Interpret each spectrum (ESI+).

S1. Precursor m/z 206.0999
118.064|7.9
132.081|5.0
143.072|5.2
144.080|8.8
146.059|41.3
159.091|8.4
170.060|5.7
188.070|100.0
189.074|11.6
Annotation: Fragments with one fitting formula: 144.080 C10H10N+, 118.064 C8H8N+. tR 1.4 min.

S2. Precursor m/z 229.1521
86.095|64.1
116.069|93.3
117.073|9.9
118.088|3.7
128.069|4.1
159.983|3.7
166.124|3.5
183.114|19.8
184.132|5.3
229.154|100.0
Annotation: Fragments with one fitting formula: 116.069 C5H10NO2+, 86.095 C5H12N+. Possible markers: 86.095 (leucine or isoleucine immonium). tR 1.4 min.

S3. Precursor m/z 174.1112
100.075|100.0 C5H10NO+
111.095|6.7
118.085|10.7 C5H12NO2+
129.102|7.6
132.103|5.7
150.020|7.0
150.973|6.7
157.080|6.3
163.025|6.3
169.044|10.3
Annotation: Best ion formula, uncertain: C8H16NO3+. This scan alone may not settle the call. Estimated probability 0.69. tR 1.5 min.

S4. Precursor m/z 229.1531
84.044|4.5 C4H6NO+
86.096|43.3 C5H12N+
87.098|4.9
116.070|100.0 C5H10NO2+
128.069|3.1
183.112|11.2 C9H15N2O2+
184.131|3.5
229.153|95.2 C11H21N2O3+ precursor
Annotation: Best ion formula, uncertain: C11H21N2O3+. Class: Carboxylic acids and derivatives. Estimated probability 0.59. tR 1.5 min.
Ranked candidates for C11H20N2O3 [M+H]+: 0.20 H-Ile-Pro-OH, CCC(C)C(N)C(=O)N1CCCC1C(=O)O; 0.04 Leucylproline, CC(C)CC(N)C(=O)N1CCCC1C(=O)O; 0.76 none of these

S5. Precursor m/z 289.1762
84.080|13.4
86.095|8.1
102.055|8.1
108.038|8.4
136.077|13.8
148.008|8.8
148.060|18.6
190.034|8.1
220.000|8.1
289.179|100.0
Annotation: Fragments with one fitting formula: 102.055 C4H8NO2+, 86.095 C5H12N+, 84.080 C5H10N+. Possible markers: 86.095 (leucine or isoleucine immonium), 84.080 (lysine or pipecolate immonium). tR 1.5 min.

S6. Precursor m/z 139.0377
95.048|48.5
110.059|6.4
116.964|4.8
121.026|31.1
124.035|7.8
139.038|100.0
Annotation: Mass differences fit H2O to 121.026, CO2 to 95.048. tR 1.6 min.

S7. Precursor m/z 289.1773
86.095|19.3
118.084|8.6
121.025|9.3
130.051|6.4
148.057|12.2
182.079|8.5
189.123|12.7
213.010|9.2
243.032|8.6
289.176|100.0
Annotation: Fragments with one fitting formula: 86.095 C5H12N+. Possible markers: 86.095 (leucine or isoleucine immonium). tR 1.6 min.

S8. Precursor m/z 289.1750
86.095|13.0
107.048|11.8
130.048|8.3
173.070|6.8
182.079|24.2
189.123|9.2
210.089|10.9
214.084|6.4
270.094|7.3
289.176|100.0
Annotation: Mass differences fit C8H13NO5 to 86.095. Fragments with one fitting formula: 86.095 C5H12N+. Possible markers: 86.095 (leucine or isoleucine immonium). Formula candidates: C13H25N2O5+, score 0.10. tR 1.6 min.

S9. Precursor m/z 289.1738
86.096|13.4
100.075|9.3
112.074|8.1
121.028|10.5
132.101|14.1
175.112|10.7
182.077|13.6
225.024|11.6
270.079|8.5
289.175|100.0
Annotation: Fragments with one fitting formula: 86.096 C5H12N+. Possible markers: 86.096 (leucine or isoleucine immonium). tR 1.6 min.

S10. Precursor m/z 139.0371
77.039|2.7 C6H5+
79.017|7.6 C5H3O+
95.048|40.9 C6H7O+
96.049|5.7
113.106|2.4
117.963|3.1
120.903|4.8
121.028|26.5 C7H5O2+
121.066|2.0
139.037|100.0 C7H7O3+ precursor
Annotation: Best ion formula, uncertain: C7H7O3+. Estimated probability 0.85. tR 1.7 min.
Ranked candidates for C7H6O3 [M+H]+: 0.13 4-Hydroxybenzoic acid, O=C(O)c1ccc(O)cc1; 0.04 Salicylic acid, O=C(O)c1ccccc1O; 0.03 3-hydroxybenzoic acid, O=C(O)c1cccc(O)c1; 0.03 1,3-dioxaspiro[3.5]nona-6,7-dien-2-one, O=C1OC2(CC=C=CC2)O1; 0.77 none of these

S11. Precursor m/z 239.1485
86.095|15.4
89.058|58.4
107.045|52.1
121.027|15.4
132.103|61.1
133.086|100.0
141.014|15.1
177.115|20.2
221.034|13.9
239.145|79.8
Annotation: Fragments with one fitting formula: 133.086 C6H13O3+, 89.058 C4H9O2+, 86.095 C5H12N+. Possible markers: 133.086 (polyethylene glycol unit), 89.058 (polyethylene glycol unit), 86.095 (leucine or isoleucine immonium). tR 1.7 min.

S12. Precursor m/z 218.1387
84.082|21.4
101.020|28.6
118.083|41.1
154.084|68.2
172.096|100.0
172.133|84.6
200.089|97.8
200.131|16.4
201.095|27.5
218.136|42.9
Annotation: Ion formula C10H20NO4+; adduct and structure open. tR 1.8 min.

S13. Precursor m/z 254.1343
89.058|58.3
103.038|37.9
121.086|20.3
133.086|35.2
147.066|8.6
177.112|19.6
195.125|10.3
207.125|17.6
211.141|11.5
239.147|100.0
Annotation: Fragments with one fitting formula: 133.086 C6H13O3+, 103.038 C4H7O3+, 89.058 C4H9O2+. Possible markers: 133.086 (polyethylene glycol unit), 89.058 (polyethylene glycol unit). tR 1.8 min.

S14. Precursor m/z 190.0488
90.935|3.1
116.046|2.4
143.855|3.1
144.046|12.7
162.055|57.1 C9H8NO2+
163.028|2.7
163.056|6.3
167.981|2.4
172.006|3.4
190.049|100.0 C10H8NO3+ precursor
Annotation: Ion C10H8NO3+, likely [M+H]+ of C10H7NO3; structure open. This scan alone may not settle the call. Estimated probability 0.82. tR 1.8 min.
Ranked candidates for C10H7NO3 [M+H]+: 0.23 Kynurenic acid, O=C(O)c1cc(=O)c2ccccc2[nH]1; 0.06 8-hydroxy-2-quinolinecarboxylic acid, O=C(O)c1ccc2cccc(O)c2n1; 0.71 none of these

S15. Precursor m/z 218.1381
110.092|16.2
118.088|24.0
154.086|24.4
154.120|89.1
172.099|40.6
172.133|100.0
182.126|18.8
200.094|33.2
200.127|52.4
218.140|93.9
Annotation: Mass differences fit H2O to 200.127, CH2O2 + H2O to 154.120. Fragments with one fitting formula: 172.133 C9H18NO2+. tR 1.8 min.

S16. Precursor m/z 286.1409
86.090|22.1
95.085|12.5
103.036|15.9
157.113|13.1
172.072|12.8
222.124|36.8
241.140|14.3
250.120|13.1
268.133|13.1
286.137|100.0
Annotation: Mass differences fit CH2O2 + H2O to 222.124. Fragments with one fitting formula: 95.085 C7H11+. tR 1.8 min.

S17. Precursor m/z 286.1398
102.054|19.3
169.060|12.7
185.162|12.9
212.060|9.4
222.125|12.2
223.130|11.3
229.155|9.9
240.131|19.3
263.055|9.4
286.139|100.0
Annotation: Best ion formula, uncertain: C12H20N3O5+. Another ion of the same compound would help confirm this. tR 1.8 min.

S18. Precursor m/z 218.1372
92.057|12.3
112.075|10.8 C6H10NO+
147.109|11.1
154.121|91.4 C9H16NO+
172.100|14.2
172.133|100.0 C9H18NO2+
173.006|11.7
186.113|10.5
200.098|11.4
218.136|63.6 C10H20NO4+ precursor
Annotation: Best ion formula, uncertain: C10H20NO4+. Class: Carboxylic acids and derivatives. Estimated probability 0.59. tR 1.9 min.

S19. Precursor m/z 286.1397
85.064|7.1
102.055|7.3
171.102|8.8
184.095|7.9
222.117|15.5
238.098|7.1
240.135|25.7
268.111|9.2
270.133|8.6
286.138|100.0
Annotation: Best ion formula, uncertain: C12H20N3O5+. Another ion of the same compound would help confirm this. tR 1.9 min.

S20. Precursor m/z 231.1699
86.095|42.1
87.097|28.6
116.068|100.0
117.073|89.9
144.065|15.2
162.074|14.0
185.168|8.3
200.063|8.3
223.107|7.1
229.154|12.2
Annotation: Ion C11H23N2O3+, likely [M+H]+ of C11H22N2O3; structure open. Much of the strong signal is not assigned to this ion. tR 1.9 min.

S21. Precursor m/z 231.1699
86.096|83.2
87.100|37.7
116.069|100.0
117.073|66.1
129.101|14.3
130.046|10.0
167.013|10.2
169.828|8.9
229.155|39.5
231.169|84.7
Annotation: Ion C11H23N2O3+, likely [M+H]+ of C11H22N2O3; structure open. tR 1.9 min.

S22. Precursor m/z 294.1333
84.045|10.8 C4H6NO+
86.093|11.6
120.080|65.4 C8H10N+
166.085|66.7 C9H12NO2+
170.091|7.1
230.117|36.0 C14H16NO2+
231.124|16.7
232.093|8.8
248.129|69.7
294.131|100.0 C15H20NO5+ precursor
Annotation: Ion C15H20NO5+, likely [M+H]+ of C15H19NO5; structure open. Class: Carboxylic acids and derivatives. Estimated probability 0.93. tR 1.9 min.
Ranked candidates for C15H19NO5 [M+H]+: 0.09 6-[(1-carboxy-2-phenylethyl)amino]-6-oxohexanoic acid, O=C(O)CCCCC(=O)NC(Cc1ccccc1)C(=O)O (in silico); 0.04 CC(=O)C(CCC(=O)O)NC(Cc1ccccc1)C(=O)O (in silico); 0.87 none of these

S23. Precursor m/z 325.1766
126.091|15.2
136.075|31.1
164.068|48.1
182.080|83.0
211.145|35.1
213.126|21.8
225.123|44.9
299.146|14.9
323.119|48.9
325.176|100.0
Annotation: Best ion formula, uncertain: C16H25N2O5+. This scan alone may not settle the call. tR 2.0 min.

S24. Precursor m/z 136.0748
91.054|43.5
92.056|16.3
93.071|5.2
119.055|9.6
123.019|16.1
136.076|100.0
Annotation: Best ion formula, uncertain: C8H10NO+. tR 2.0 min.

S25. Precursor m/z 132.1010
86.096|100.0 C5H12N+
90.946|3.6
103.947|3.2
126.983|3.9
132.101|50.5 C6H14NO2+ precursor
Annotation: Tentatively Leucine, CC(C)CC(N)C(=O)O or a related isomer (C6H13NO2, [M+H]+). Class: Carboxylic acids and derivatives. This scan alone may not settle the call. Estimated probability 0.53. tR 2.0 min.
Ranked candidates for C6H13NO2 [M+H]+: 0.53 Leucine, CC(C)CC(N)C(=O)O; 0.05 Isoleucine, CCC(C)C(N)C(=O)O; 0.42 none of these

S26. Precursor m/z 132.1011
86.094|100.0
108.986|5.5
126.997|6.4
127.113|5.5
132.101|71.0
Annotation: Ion formula C6H14NO2+; adduct and structure open. This scan alone may not settle the call. tR 2.0 min.

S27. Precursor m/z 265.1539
118.085|5.7 C5H12NO2+
120.080|100.0 C8H10N+
121.084|17.4
136.045|3.9
174.126|5.0 C12H16N+
219.153|11.9
220.105|4.2
220.136|14.2
254.081|4.1
265.154|44.8 C14H21N2O3+ precursor
Annotation: Ion C14H21N2O3+, likely [M+H]+ of C14H20N2O3; structure open. This scan alone may not settle the call. Estimated probability 0.88. tR 2.1 min.
Ranked candidates for C14H20N2O3 [M+H]+: 0.13 Phenylalanylvaline, CC(C)C(NC(=O)C(N)Cc1ccccc1)C(=O)O; 0.87 none of these

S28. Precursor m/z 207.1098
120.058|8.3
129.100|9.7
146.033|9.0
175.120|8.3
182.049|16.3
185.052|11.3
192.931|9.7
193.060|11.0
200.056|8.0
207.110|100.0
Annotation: Best ion formula, uncertain: C9H16N2NaO2+. Another ion of the same compound would help confirm this. tR 2.1 min.

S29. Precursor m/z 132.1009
86.095|100.0 C5H12N+
104.008|5.9
126.997|3.5
127.051|5.2
132.100|31.6 C6H14NO2+ precursor
Annotation: Best ion formula, uncertain: C6H14NO2+. Class: Carboxylic acids and derivatives. Estimated probability 0.76. tR 2.1 min.
Ranked candidates for C6H13NO2 [M+H]+: 0.11 Isoleucine, CCC(C)C(N)C(=O)O; 0.89 none of these

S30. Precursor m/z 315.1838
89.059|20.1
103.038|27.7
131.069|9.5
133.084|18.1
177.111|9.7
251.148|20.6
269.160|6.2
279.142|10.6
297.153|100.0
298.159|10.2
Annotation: Likely magnesium adduct ion: MgC15H31O3S+. Estimated probability 0.50. tR 2.1 min.

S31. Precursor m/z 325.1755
103.038|25.0 C4H7O3+
148.061|8.2 C8H8N2O+•
189.109|4.2
191.090|8.2 C8H15O5+
207.113|31.1 C11H15N2O2+
220.118|12.1 C12H16N2O2+•
225.121|4.3 C11H17N2O3+
265.126|8.6
311.132|12.1
325.175|100.0 C16H25N2O5+ precursor
Annotation: Ion C16H25N2O5+, likely [M+H]+ of C16H24N2O5; structure open. This scan alone may not settle the call. Estimated probability 0.77. tR 2.2 min.

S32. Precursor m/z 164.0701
84.955|11.5
87.048|11.8
91.051|8.8
107.081|8.8
126.012|8.8
136.074|100.0 C8H10NO+
138.036|10.9
139.978|16.0
146.054|24.8
164.069|77.1 C9H10NO2+ precursor
Annotation: Ion C9H10NO2+, likely [M+H]+ of C9H9NO2; structure open. Estimated probability 0.84. tR 2.3 min.
Ranked candidates for C9H9NO2 [M+H]+: 0.05 O=CNC=Cc1ccc(O)cc1; 0.03 7-amino-2,3-dihydro-1-benzofuran-4-carbaldehyde, Nc1ccc(C=O)c2c1OCC2; 0.03 6-methyl-4H-1,2-benzoxazin-3-one, Cc1ccc2c(c1)CC(=O)NO2; 0.03 2-methyl-4H-1,4-benzoxazin-3-one, CC1Oc2ccccc2NC1=O; 0.86 none of these

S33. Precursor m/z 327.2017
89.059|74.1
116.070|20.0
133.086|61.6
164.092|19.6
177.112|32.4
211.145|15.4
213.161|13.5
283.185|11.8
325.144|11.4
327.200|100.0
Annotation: Fragments with one fitting formula: 116.070 C5H10NO2+, 89.059 C4H9O2+. Possible markers: 89.059 (polyethylene glycol unit). tR 2.3 min.

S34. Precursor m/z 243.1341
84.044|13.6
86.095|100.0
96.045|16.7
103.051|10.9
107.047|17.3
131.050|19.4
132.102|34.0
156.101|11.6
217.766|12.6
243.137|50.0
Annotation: Formula candidates: C11H19N2O4+, score 0.78. The first would be C11H18N2O4 as [M+H]+. If C11H19N2O4+: fragments: 156.101 C8H14NO2+, 132.102 C6H14NO2+, 86.095 C5H12N+, 84.044 C4H6NO+. tR 2.3 min.

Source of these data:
Organism: Homo sapiens
Instrument: maXis
Study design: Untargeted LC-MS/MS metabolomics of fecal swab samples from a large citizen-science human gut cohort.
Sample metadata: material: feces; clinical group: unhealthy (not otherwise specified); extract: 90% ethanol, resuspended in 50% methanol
Title: AmericanGut3K dataset
